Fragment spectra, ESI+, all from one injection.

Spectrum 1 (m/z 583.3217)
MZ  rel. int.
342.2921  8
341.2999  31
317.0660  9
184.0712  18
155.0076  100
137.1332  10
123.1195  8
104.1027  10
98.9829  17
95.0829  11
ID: Ion formula probably C27H52O11P+. This ion alone may not settle the call. Much of the strong signal is not assigned to this ion. Observed at 402 s.

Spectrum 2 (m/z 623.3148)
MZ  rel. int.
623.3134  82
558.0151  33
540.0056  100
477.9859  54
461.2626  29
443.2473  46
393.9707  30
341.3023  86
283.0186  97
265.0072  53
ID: Ion formula probably C27H53NaO12P+. This scan alone may not settle the call. Observed at 402 s.

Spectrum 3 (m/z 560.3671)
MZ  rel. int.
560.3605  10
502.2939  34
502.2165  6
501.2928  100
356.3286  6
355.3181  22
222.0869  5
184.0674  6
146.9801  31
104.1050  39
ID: Likely formula C27H56NO7P ([M+Na]+, ion C27H56NNaO7P+). Likely class: Glycerophospholipids. Confidence 0.96. Observed at 402 s.
Annotated peaks: 146.9801 C2H5NaO4P+; 355.3181 C22H43O3+; 501.2928 C24H47NaO7P+ (loss of C3H9N); 560.3605 precursor

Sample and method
Source given for the study: animalia
Mass spectrometer: maXis
Preparation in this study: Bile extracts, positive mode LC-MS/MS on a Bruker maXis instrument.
Material: bile
Method: positive mode LC-MS/MS, maXis
Project: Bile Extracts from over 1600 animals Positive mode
